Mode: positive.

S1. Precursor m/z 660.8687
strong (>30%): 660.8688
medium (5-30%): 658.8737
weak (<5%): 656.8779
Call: Likely inorganic or metal-containing ion. This scan alone may not settle the call. Confidence 0.78.

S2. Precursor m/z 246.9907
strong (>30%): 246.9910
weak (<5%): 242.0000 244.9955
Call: Likely inorganic or metal-containing ion. This scan alone may not settle the call. Confidence 0.78.

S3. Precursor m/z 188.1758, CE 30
strong (>30%): 72.0815 [C4H10N+ from *CCCCN] 171.1492 [C9H19N2O+]
medium (5-30%): 100.0761 [C5H10NO+ from *CCCNC(C)=O] 117.1025 [C5H13N2O+ from *NCCCNC(C)=O] 126.1279 [C8H16N+] 188.1758 [C9H22N3O+ precursor]
Call: [M+H]+ of C9H21N3O, probably N1-Acetylspermidine, CC(=O)NCCCNCCCCN. Class: Carboximidic acids and derivatives. Confidence 0.70.
Candidates for C9H21N3O [M+H]+, with the chance of each: N1-Acetylspermidine, CC(=O)NCCCNCCCCN 0.70; other 0.30

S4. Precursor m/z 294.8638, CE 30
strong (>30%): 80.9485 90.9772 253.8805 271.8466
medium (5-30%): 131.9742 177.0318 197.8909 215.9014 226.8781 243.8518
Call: Likely inorganic or metal-containing ion. Confidence 0.80.

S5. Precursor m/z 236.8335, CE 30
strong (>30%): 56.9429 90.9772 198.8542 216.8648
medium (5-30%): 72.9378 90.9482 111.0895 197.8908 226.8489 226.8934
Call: Likely inorganic or metal-containing ion. Confidence 0.80.

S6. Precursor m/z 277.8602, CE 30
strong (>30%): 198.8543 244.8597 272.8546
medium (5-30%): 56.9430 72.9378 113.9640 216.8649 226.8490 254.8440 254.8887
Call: Likely inorganic or metal-containing ion. Confidence 0.80.

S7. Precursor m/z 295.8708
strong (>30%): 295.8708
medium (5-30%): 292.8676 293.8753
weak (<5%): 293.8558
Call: Likely inorganic or metal-containing ion. This scan alone may not settle the call. Confidence 0.78.

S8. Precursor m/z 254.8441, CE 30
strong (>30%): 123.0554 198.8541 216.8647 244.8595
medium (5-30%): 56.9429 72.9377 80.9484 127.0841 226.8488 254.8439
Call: Likely inorganic or metal-containing ion. Confidence 0.80.

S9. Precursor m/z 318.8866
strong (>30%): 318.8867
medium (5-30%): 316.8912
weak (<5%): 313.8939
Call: Likely inorganic or metal-containing ion. This scan alone may not settle the call. Confidence 0.78.

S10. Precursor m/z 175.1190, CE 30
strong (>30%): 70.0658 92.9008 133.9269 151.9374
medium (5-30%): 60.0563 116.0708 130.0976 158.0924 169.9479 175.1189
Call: [M+H]+ of C6H14N4O2, probably Arginine, NC(N)=NCCCC(N)C(=O)O. Much of the strong signal is not assigned to this ion.

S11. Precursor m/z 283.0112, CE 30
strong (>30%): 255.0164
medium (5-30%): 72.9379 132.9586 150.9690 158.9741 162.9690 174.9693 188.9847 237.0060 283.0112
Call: Likely inorganic or metal-containing ion. Confidence 0.80.

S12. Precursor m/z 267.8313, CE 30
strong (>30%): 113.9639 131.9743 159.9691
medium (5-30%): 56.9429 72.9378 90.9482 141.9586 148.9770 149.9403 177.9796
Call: Likely inorganic or metal-containing ion. Confidence 0.80.

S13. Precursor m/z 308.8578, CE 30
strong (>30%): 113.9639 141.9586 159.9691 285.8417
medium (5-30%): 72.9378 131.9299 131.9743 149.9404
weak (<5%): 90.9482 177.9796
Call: Likely inorganic or metal-containing ion. Confidence 0.80.

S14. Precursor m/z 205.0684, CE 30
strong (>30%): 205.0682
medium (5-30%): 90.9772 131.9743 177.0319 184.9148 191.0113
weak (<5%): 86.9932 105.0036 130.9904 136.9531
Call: Not annotated.

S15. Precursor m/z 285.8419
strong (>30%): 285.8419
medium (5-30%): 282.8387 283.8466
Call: Likely inorganic or metal-containing ion. This scan alone may not settle the call. Confidence 0.78.

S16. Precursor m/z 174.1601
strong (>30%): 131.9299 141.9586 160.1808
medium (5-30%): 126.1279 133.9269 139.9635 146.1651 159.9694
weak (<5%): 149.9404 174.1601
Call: Composition C8H20N3O+; not identified further. This scan alone may not settle the call. Much of the strong signal is not assigned to this ion.

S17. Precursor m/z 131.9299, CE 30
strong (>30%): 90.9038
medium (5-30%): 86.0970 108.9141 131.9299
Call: Likely inorganic or metal-containing ion. Confidence 0.80.

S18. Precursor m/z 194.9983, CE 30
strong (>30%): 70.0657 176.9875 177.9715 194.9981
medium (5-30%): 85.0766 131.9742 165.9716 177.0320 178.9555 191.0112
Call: Reads as iron adduct ion (FeC4H12N2OCl+). Confidence 0.96.

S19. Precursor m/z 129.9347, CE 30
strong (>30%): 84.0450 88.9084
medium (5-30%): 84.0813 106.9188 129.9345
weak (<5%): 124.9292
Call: No annotation.

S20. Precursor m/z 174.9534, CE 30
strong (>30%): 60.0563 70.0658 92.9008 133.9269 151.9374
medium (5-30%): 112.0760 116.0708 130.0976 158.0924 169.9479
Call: Likely inorganic or metal-containing ion. Confidence 0.80.

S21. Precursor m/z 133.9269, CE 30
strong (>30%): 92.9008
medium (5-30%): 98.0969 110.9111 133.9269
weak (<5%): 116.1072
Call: Likely inorganic or metal-containing ion. Confidence 0.80.

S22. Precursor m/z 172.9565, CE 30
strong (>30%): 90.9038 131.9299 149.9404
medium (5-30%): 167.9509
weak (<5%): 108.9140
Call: Likely inorganic or metal-containing ion. Confidence 0.80.

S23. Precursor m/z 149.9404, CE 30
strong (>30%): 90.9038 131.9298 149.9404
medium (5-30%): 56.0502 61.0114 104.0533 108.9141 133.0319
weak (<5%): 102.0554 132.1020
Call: Likely inorganic or metal-containing ion. Confidence 0.80.

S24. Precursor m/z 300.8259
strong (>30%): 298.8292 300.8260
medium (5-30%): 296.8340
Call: Likely inorganic or metal-containing ion. This scan alone may not settle the call. Confidence 0.78.

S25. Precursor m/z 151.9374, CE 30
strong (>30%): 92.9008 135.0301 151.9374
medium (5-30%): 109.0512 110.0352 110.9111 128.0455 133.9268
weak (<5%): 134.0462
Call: Losses from the precursor: H2O to 133.9268.

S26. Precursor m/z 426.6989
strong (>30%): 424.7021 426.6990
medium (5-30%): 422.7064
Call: Likely inorganic or metal-containing ion. This scan alone may not settle the call. Confidence 0.78.

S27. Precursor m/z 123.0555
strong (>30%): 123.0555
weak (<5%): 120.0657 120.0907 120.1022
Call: Composition C6H7N2O+; not identified further. This scan alone may not settle the call.

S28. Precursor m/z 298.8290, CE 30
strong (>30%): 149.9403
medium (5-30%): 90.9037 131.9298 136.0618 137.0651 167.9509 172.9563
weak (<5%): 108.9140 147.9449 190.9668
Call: Likely inorganic or metal-containing ion. Confidence 0.80.

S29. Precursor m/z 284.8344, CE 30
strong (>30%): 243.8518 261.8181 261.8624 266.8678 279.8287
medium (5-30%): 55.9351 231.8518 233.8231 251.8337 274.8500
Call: Likely inorganic or metal-containing ion. Confidence 0.80.

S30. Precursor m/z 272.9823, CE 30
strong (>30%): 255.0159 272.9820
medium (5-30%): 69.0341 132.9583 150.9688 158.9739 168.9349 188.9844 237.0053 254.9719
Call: Reads as iron adduct ion (FeC6H14O6Cl+). Confidence 0.86.

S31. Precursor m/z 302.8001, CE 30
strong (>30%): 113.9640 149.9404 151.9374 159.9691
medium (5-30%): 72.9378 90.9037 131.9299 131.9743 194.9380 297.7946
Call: Likely inorganic or metal-containing ion. Confidence 0.80.

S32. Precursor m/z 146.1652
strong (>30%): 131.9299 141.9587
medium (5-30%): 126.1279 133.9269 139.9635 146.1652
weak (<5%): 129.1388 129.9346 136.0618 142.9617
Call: Composition C7H20N3+; not identified further. This scan alone may not settle the call. Much of the strong signal is not assigned to this ion.

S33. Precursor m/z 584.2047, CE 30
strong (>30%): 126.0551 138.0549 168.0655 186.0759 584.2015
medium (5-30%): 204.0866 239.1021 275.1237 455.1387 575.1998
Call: Fragments with one fitting formula: 138.0549 C7H8NO2+, 126.0551 C6H8NO2+.

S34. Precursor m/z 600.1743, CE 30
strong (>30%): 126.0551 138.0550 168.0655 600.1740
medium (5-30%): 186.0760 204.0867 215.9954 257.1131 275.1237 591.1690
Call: Fragments with one fitting formula: 138.0550 C7H8NO2+, 126.0551 C6H8NO2+.
